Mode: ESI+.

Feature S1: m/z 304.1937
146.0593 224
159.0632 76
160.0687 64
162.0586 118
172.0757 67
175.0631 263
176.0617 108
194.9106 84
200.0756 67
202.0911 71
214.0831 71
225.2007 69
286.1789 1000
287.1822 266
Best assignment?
Tentative composition C18H26NO3+. A better scan would help confirm this. Observed at 4.1 min.
Annotated peaks: 146.0593: C9H8NO+; 172.0757: C11H10NO+; 286.1789: C18H24NO2+ loss of H2O

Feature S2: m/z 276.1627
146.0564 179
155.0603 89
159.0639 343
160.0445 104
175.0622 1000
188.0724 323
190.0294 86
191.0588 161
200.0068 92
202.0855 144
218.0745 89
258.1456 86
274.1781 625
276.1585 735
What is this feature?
Likely formula C16H21NO3 ([M+H]+, ion C16H22NO3+). A better scan would help confirm this. Observed at 4.1 min.
Annotated peaks: 188.0724: C11H10NO2+ loss of C5H12O; 202.0855: C12H12NO2+ loss of C4H10O; 276.1585: C16H22NO3+ (precursor)
Ranked candidates: 2-heptyl-1,3-dihydroxyquinolin-4-one, CCCCCCCc1c(O)c(=O)c2ccccc2n1O as [M+H]+ (0.11); 1-hydroxy-2-(7-hydroxyheptyl)quinolin-1-ium-4-ol, OCCCCCCCc1cc(O)c2ccccc2[n+]1O as [M+H]+ (0.09); 3-hydroxy-2-(7-hydroxyheptyl)-1H-quinolin-4-one, OCCCCCCCc1nc2ccccc2c(O)c1O as [M+H]+ (in silico) (0.09); other (0.71)

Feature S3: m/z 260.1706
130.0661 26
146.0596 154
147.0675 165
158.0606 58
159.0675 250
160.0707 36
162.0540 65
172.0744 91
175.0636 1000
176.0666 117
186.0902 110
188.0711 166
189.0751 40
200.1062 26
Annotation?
Probably not a sample metabolite as such: calcium adduct ion, CaC15H26N+. A better scan would help confirm this. Observed at 4.1 min.

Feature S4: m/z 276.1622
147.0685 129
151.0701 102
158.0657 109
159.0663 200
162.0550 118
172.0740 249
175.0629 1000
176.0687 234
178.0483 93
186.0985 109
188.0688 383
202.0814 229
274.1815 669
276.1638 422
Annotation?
Likely formula C16H21NO3 ([M+H]+, ion C16H22NO3+). A better scan would help confirm this. Observed at 4.2 min.
Annotated peaks: 162.0550: C9H8NO2+; 172.0740: C11H10NO+; 178.0483: C9H8NO3+ loss of C7H14; 188.0688: C11H10NO2+ loss of C5H12O
Ranked candidates: 2-heptyl-1,3-dihydroxyquinolin-4-one, CCCCCCCc1c(O)c(=O)c2ccccc2n1O as [M+H]+ (0.11); 1-hydroxy-2-(7-hydroxyheptyl)quinolin-1-ium-4-ol, OCCCCCCCc1cc(O)c2ccccc2[n+]1O as [M+H]+ (0.09); 3-hydroxy-2-(7-hydroxyheptyl)-1H-quinolin-4-one, OCCCCCCCc1nc2ccccc2c(O)c1O as [M+H]+ (in silico) (0.09); other (0.71)

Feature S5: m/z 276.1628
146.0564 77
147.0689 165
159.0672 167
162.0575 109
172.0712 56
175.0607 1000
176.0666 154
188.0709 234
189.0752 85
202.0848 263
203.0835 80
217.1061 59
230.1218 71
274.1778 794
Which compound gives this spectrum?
Tentative composition C16H22NO3+. A better scan would help confirm this. Observed at 4.2 min.
Annotated peaks: 188.0709: C11H10NO2+ loss of C5H12O; 202.0848: C12H12NO2+ loss of C4H10O
Ranked candidates: 2-heptyl-1,3-dihydroxyquinolin-4-one, CCCCCCCc1c(O)c(=O)c2ccccc2n1O as [M+H]+ (0.10); 1-hydroxy-2-(7-hydroxyheptyl)quinolin-1-ium-4-ol, OCCCCCCCc1cc(O)c2ccccc2[n+]1O as [M+H]+ (0.08); 3-hydroxy-2-(7-hydroxyheptyl)-1H-quinolin-4-one, OCCCCCCCc1nc2ccccc2c(O)c1O as [M+H]+ (in silico) (0.08); other (0.74)

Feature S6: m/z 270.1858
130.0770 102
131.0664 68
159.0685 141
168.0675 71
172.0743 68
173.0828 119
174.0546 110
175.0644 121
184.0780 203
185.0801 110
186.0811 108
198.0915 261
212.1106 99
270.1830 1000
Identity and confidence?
Likely formula C18H23NO ([M+H]+, ion C18H24NO+). Observed at 4.2 min.

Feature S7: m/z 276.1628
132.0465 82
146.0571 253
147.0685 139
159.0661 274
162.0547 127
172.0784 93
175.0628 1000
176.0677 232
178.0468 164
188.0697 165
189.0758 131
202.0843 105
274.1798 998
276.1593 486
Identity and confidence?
Likely formula C16H21NO3 ([M+H]+, ion C16H22NO3+). A better scan would help confirm this. Observed at 4.3 min.
Annotated peaks: 162.0547: C9H8NO2+; 188.0697: C11H10NO2+ loss of C5H12O; 202.0843: C12H12NO2+ loss of C4H10O; 276.1593: C16H22NO3+ (precursor)
Ranked candidates: 2-heptyl-1,3-dihydroxyquinolin-4-one, CCCCCCCc1c(O)c(=O)c2ccccc2n1O as [M+H]+ (0.10); 1-hydroxy-2-(7-hydroxyheptyl)quinolin-1-ium-4-ol, OCCCCCCCc1cc(O)c2ccccc2[n+]1O as [M+H]+ (0.08); 3-hydroxy-2-(7-hydroxyheptyl)-1H-quinolin-4-one, OCCCCCCCc1nc2ccccc2c(O)c1O as [M+H]+ (in silico) (0.08); other (0.74)

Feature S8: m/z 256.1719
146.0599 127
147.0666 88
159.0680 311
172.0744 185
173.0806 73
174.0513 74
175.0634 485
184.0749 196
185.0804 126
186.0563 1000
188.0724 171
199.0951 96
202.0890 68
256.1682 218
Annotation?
Tentative composition C17H22NO+. Much of the strong signal is not assigned to this ion. Observed at 4.3 min.

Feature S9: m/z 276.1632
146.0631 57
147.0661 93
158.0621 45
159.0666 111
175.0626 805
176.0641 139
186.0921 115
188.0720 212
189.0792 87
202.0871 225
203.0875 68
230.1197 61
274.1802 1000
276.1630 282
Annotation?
Tentative composition C16H22NO3+. A better scan would help confirm this. Observed at 4.3 min.
Annotated peaks: 186.0921: C12H12NO+ loss of C4H10O2; 188.0720: C11H10NO2+ loss of C5H12O; 202.0871: C12H12NO2+ loss of C4H10O; 230.1197: C14H16NO2+ loss of C2H6O
Ranked candidates: 2-heptyl-1,3-dihydroxyquinolin-4-one, CCCCCCCc1c(O)c(=O)c2ccccc2n1O as [M+H]+ (0.10); 1-hydroxy-2-(7-hydroxyheptyl)quinolin-1-ium-4-ol, OCCCCCCCc1cc(O)c2ccccc2[n+]1O as [M+H]+ (0.08); 3-hydroxy-2-(7-hydroxyheptyl)-1H-quinolin-4-one, OCCCCCCCc1nc2ccccc2c(O)c1O as [M+H]+ (in silico) (0.08); other (0.74)

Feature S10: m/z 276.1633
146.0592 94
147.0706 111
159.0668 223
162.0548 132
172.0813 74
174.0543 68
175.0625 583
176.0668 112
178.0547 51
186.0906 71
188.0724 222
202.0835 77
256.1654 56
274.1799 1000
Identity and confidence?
Tentative composition C16H22NO3+. A better scan would help confirm this. Observed at 4.4 min.

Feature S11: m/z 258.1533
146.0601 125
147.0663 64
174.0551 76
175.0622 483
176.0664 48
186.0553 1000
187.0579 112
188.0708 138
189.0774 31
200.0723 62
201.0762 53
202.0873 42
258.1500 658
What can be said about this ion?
Probably not a sample metabolite as such: calcium adduct ion, CaC13H25NNa+. Observed at 4.5 min.

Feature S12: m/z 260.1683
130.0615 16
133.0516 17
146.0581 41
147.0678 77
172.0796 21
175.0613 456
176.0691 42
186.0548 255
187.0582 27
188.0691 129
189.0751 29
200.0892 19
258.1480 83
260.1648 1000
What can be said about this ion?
Likely formula C16H21NO2 ([M+H]+, ion C16H22NO2+). Observed at 4.6 min.
Annotated peaks: 176.0691: C10H10NO2+ loss of C6H12; 188.0691: C11H10NO2+ loss of C5H12; 260.1648: C16H22NO2+ (precursor)
Ranked candidates for C16H21NO2 [M+H]+: 2-heptyl-3-hydroxy-4(1H)-Quinolone, CCCCCCCc1nc2ccccc2c(O)c1O (0.38); other (0.62)

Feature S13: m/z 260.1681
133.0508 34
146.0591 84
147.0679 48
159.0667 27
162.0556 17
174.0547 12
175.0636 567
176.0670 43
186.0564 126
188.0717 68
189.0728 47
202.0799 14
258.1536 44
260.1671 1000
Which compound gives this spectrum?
Tentatively 2-heptyl-3-hydroxy-4(1H)-Quinolone, CCCCCCCc1nc2ccccc2c(O)c1O (C16H21NO2, [M+H]+). Observed at 4.6 min.
Annotated peaks: 146.0591: C9H8NO+; 188.0717: C11H10NO2+ loss of C5H12; 260.1671: C16H22NO2+ (precursor)
Ranked candidates for C16H21NO2 [M+H]+: 2-heptyl-3-hydroxy-4(1H)-Quinolone, CCCCCCCc1nc2ccccc2c(O)c1O (0.53); other (0.47)

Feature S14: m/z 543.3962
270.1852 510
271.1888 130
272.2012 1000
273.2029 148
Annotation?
Tentative composition C36H51N2O2+. Observed at 4.6 min.
Annotated peaks: 270.1852: C18H24NO+; 272.2012: C18H26NO+

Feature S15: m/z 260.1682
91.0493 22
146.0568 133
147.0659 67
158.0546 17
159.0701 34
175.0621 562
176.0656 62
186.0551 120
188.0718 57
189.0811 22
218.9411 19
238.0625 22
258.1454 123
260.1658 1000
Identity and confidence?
Likely formula C16H21NO2 ([M+H]+, ion C16H22NO2+). Observed at 4.6 min.
Annotated peaks: 188.0718: C11H10NO2+ loss of C5H12; 260.1658: C16H22NO2+ (precursor)
Ranked candidates for C16H21NO2 [M+H]+: 2-heptyl-3-hydroxy-4(1H)-Quinolone, CCCCCCCc1nc2ccccc2c(O)c1O (0.25); other (0.75)

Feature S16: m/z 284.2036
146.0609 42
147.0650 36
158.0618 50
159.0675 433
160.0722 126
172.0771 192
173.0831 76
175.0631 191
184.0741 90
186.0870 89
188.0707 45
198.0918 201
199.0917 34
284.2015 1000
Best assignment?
Likely formula C19H25NO ([M+H]+, ion C19H26NO+). Observed at 4.6 min.
Annotated peaks: 146.0609: C9H8NO+; 158.0618: C10H8NO+; 172.0771: C11H10NO+; 184.0741: C12H10NO+; 198.0918: C13H12NO+ loss of C6H14; 284.2015: C19H26NO+ (precursor)
Ranked candidates for C19H25NO [M+H]+: CCCCCCCCC=Cc1cc(=O)c2ccccc2[nH]1 (in silico) (0.15); 3-methyl-2-[(E)-non-1-enyl]-1H-quinolin-4-one, CCCCCCCC=Cc1[nH]c2ccccc2c(=O)c1C (0.03); other (0.82)

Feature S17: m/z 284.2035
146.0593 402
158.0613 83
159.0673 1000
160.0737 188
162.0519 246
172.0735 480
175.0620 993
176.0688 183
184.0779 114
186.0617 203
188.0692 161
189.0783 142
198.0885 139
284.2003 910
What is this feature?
Composition C19H26NO+; not identified further. Much of the strong signal is not assigned to this ion. Observed at 4.7 min.

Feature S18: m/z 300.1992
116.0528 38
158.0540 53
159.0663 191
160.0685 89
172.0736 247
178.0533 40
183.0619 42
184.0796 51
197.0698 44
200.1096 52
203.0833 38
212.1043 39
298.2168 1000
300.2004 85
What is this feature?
Probably not a sample metabolite as such: calcium adduct ion, CaC18H30N+. Observed at 4.7 min.

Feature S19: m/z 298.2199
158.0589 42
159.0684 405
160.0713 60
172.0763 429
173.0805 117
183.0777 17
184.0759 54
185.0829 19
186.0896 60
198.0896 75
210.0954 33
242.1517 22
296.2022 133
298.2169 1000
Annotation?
Tentatively CCCCCCCCC=CCc1cc(=O)c2ccccc2[nH]1 or a related isomer (C20H27NO, [M+H]+). Observed at 4.7 min.
Annotated peaks: 158.0589: C10H8NO+; 172.0763: C11H10NO+; 184.0759: C12H10NO+; 186.0896: C12H12NO+; 198.0896: C13H12NO+; 242.1517: C16H20NO+ loss of C4H8; 298.2169: C20H28NO+ (precursor)
Ranked candidates for C20H27NO [M+H]+: CCCCCCCCC=CCc1cc(=O)c2ccccc2[nH]1 (0.51); 2-[(E)-dec-1-enyl]-1-methylquinolin-4-one, CCCCCCCCC=Cc1cc(=O)c2ccccc2n1C (0.06); 2-octyl-1-prop-1-enylquinolin-4-one, CC=Cn1c(CCCCCCCC)cc(=O)c2ccccc21 (0.04); other (0.39)

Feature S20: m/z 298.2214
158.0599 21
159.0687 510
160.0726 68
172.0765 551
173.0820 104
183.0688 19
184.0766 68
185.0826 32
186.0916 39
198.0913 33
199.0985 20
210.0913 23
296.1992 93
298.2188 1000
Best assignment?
Tentatively CCCCCCCCC=CCc1cc(=O)c2ccccc2[nH]1 or a related isomer (C20H27NO, [M+H]+). Observed at 4.7 min.
Annotated peaks: 172.0765: C11H10NO+; 184.0766: C12H10NO+; 186.0916: C12H12NO+; 198.0913: C13H12NO+; 298.2188: C20H28NO+ (precursor)
Ranked candidates for C20H27NO [M+H]+: CCCCCCCCC=CCc1cc(=O)c2ccccc2[nH]1 (0.52); 2-[(E)-dec-1-enyl]-1-methylquinolin-4-one, CCCCCCCCC=Cc1cc(=O)c2ccccc2n1C (0.06); 2-octyl-1-prop-1-enylquinolin-4-one, CC=Cn1c(CCCCCCCC)cc(=O)c2ccccc21 (0.04); other (0.38)

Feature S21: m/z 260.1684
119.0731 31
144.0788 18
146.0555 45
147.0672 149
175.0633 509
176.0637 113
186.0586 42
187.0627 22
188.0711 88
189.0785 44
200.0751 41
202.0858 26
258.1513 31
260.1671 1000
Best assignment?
Likely formula C16H21NO2 ([M+H]+, ion C16H22NO2+). Observed at 4.7 min.
Annotated peaks: 188.0711: C11H10NO2+ loss of C5H12; 202.0858: C12H12NO2+ loss of C4H10; 260.1671: C16H22NO2+ (precursor)
Ranked candidates for C16H21NO2 [M+H]+: 2-heptyl-3-hydroxy-4(1H)-Quinolone, CCCCCCCc1nc2ccccc2c(O)c1O (0.25); other (0.75)

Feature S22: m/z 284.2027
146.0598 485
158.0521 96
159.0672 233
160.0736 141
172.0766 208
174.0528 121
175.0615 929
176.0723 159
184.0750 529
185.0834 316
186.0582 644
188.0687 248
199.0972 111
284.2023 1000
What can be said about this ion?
Probably not a sample metabolite as such: calcium adduct ion, CaC13H30N3O+. Observed at 4.7 min.

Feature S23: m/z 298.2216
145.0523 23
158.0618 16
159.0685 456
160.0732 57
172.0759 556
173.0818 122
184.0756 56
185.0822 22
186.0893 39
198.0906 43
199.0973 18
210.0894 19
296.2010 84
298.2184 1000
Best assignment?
Tentatively CCCCCCCCC=CCc1cc(=O)c2ccccc2[nH]1 or a related isomer (C20H27NO, [M+H]+). Observed at 4.8 min.
Annotated peaks: 172.0759: C11H10NO+; 184.0756: C12H10NO+; 186.0893: C12H12NO+; 198.0906: C13H12NO+; 298.2184: C20H28NO+ (precursor)
Ranked candidates for C20H27NO [M+H]+: CCCCCCCCC=CCc1cc(=O)c2ccccc2[nH]1 (0.52); 2-[(E)-dec-1-enyl]-1-methylquinolin-4-one, CCCCCCCCC=Cc1cc(=O)c2ccccc2n1C (0.06); 2-octyl-1-prop-1-enylquinolin-4-one, CC=Cn1c(CCCCCCCC)cc(=O)c2ccccc21 (0.04); other (0.38)

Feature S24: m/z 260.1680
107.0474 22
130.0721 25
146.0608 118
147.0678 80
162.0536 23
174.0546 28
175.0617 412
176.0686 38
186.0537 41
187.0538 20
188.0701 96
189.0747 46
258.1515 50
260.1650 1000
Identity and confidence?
Likely formula C16H21NO2 ([M+H]+, ion C16H22NO2+). Observed at 4.8 min.
Annotated peaks: 107.0474: C7H7O+; 146.0608: C9H8NO+; 162.0536: C9H8NO2+ loss of C7H14; 174.0546: C10H8NO2+ loss of C6H14; 176.0686: C10H10NO2+ loss of C6H12; 188.0701: C11H10NO2+ loss of C5H12; 260.1650: C16H22NO2+ (precursor)
Ranked candidates for C16H21NO2 [M+H]+: 2-heptyl-3-hydroxy-4(1H)-Quinolone, CCCCCCCc1nc2ccccc2c(O)c1O (0.24); other (0.76)

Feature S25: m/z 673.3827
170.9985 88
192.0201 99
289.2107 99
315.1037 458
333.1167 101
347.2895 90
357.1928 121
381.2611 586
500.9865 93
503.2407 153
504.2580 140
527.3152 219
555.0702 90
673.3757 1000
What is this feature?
Tentative composition C32H58NaO13+. Observed at 4.8 min.
Annotated peaks: 289.2107: C17H30NaO2+; 347.2895: C21H40NaO2+; 357.1928: C18H29O7+; 503.2407: C22H40NaO11+; 527.3152: C26H48NaO9+; 673.3757: C32H58NaO13+ (precursor)
Ranked candidates for C32H58O13 [M+Na]+: Rha-Rha-C10-C10, CCCCCCCC(CC(=O)O)OC(=O)CC(CCCCCCC)OC1OC(C)C(O)C(O)C1OC1OC(C)C(O)C(O)C1O (0.39); CCCCCCCC(CC(=O)O)OC(=O)CC(CCCCCCC)OC1OC(C)C(O)C(OC2OC(C)C(O)C(O)C2O)C1O (0.03); other (0.58)

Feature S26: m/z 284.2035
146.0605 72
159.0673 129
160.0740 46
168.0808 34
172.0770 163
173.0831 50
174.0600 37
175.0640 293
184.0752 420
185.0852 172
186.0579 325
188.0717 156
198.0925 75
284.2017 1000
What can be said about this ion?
Probably not a sample metabolite as such: calcium adduct ion, CaC13H30N3O+. Observed at 4.9 min.

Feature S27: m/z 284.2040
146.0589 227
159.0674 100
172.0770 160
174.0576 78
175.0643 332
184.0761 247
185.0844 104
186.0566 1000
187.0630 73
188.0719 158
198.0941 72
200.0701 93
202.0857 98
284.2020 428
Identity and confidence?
Probably not a sample metabolite as such: calcium adduct ion, CaC13H30N3O+. Observed at 4.9 min.

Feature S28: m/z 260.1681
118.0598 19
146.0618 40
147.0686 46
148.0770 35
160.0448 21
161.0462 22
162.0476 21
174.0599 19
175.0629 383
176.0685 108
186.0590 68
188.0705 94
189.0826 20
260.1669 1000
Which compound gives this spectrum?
Likely formula C16H21NO2 ([M+H]+, ion C16H22NO2+). Observed at 4.9 min.
Annotated peaks: 146.0618: C9H8NO+; 148.0770: C9H10NO+; 188.0705: C11H10NO2+ loss of C5H12; 260.1669: C16H22NO2+ (precursor)
Ranked candidates for C16H21NO2 [M+H]+: 2-heptyl-3-hydroxy-4(1H)-Quinolone, CCCCCCCc1nc2ccccc2c(O)c1O (0.24); other (0.76)

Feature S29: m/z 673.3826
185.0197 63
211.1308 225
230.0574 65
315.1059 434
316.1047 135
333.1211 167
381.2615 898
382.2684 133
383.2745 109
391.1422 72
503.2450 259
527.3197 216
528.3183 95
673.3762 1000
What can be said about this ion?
Tentatively Rha-Rha-C10-C10, CCCCCCCC(CC(=O)O)OC(=O)CC(CCCCCCC)OC1OC(C)C(O)C(O)C1OC1OC(C)C(O)C(O)C1O or a related isomer (C32H58O13, [M+Na]+). Observed at 4.9 min.
Annotated peaks: 383.2745: C20H40NaO5+; 391.1422: C13H27O13+; 527.3197: C26H48NaO9+; 673.3762: C32H58NaO13+ (precursor)
Ranked candidates for C32H58O13 [M+Na]+: Rha-Rha-C10-C10, CCCCCCCC(CC(=O)O)OC(=O)CC(CCCCCCC)OC1OC(C)C(O)C(O)C1OC1OC(C)C(O)C(O)C1O (0.62); CCCCCCCC(CC(=O)O)OC(=O)CC(CCCCCCC)OC1OC(C)C(O)C(OC2OC(C)C(O)C(O)C2O)C1O (0.06); CCCCCCCC(CC(=O)O)OC(=O)CC(CCCCCCC)OC1(OC2OC(C)C(O)C(O)C2O)COC(C)C(O)C1O (0.05); CCCCCC(C)C(CC(=O)O)OC(=O)CC(OC1OC(C)C(O)C(O)C1OC1OC(C)C(O)C(O)C1O)C(C)CCCCC (0.04); other (0.23)

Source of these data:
Sample origin: Pseudomonas aeruginosa
Acquired on: microTOF LC
Preparation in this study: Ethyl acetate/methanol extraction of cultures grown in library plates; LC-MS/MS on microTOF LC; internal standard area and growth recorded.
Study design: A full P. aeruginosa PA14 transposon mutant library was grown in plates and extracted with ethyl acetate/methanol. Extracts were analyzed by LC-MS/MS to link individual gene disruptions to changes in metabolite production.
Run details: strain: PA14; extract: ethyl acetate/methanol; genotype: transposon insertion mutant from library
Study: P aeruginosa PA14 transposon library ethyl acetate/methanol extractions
